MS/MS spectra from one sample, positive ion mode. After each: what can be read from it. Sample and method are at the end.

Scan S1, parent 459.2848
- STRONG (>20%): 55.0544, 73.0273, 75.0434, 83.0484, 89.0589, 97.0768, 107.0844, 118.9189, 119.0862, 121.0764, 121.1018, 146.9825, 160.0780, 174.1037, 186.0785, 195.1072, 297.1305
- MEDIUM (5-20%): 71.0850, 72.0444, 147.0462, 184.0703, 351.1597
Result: By mass alone: 89.0589 C4H9O2+, 75.0434 C3H7O2+, 55.0544 C4H7+. Possible markers: 89.0589 (polyethylene glycol unit). RT = 221 s

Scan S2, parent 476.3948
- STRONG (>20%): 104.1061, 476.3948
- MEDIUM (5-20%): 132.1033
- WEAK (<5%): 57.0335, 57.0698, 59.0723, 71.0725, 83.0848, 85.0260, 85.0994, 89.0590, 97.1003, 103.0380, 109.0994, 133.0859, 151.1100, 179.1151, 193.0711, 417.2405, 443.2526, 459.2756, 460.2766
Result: Tentative composition C26H54NO6+. This scan alone may not settle the call. RT = 196 s

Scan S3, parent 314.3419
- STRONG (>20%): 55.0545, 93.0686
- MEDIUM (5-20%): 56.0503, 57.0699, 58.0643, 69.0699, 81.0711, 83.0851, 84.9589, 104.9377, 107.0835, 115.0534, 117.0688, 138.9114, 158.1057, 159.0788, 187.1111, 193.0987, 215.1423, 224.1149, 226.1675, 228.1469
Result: Tentative composition C20H44NO+. RT = 226 s

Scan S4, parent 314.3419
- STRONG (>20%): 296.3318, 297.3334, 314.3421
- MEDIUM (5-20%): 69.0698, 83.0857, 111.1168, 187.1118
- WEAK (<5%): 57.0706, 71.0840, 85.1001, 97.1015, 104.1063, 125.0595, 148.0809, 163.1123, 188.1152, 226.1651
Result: Probably SPB 20:0;O, C20H43NO, as [M+H]+. RT = 224 s

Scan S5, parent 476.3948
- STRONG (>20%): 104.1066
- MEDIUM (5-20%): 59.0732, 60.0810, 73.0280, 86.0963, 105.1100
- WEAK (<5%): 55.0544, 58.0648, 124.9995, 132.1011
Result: Tentative composition C26H54NO6+. This scan alone may not settle the call. RT = 195 s

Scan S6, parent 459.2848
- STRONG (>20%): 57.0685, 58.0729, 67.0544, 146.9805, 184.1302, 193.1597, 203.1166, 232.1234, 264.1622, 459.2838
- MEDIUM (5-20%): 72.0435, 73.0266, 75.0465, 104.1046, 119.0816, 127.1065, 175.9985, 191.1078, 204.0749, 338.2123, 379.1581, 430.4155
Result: By mass alone: 72.0435 C3H6NO+, 67.0544 C5H7+. RT = 219 s

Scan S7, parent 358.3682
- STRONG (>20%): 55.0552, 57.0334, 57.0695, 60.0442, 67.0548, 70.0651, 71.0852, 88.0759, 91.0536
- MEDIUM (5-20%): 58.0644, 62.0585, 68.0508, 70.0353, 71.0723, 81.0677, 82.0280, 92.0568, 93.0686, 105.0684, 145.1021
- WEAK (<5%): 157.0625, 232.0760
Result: Likely formula C22H47NO2 ([M+H]+, ion C22H48NO2+). RT = 220 s.
Chance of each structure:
Stearyldiethanolamine, CCCCCCCCCCCCCCCCCCN(CCO)CCO as [M+H]+, p=0.13
Butyl stearate, CCCCCCCCCCCCCCCCCC(=O)OCCCC as [M+NH4]+, p=0.05
not listed, p=0.82

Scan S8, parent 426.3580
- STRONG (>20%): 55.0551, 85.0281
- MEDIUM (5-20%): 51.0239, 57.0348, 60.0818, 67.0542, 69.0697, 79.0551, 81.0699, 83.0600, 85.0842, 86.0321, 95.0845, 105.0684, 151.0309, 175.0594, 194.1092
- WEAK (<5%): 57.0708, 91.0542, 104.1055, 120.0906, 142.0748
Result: Ion formula C25H48NO4+; adduct and structure open. This scan alone may not settle the call. RT = 199 s

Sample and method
Sample origin: Tunicata
Instrument: 6545 Q-TOF LC/MS
Preparation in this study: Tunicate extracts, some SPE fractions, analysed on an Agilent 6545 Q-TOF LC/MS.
Method: Agilent 6545 Q-TOF LC/MS
Material: tunicate
Project: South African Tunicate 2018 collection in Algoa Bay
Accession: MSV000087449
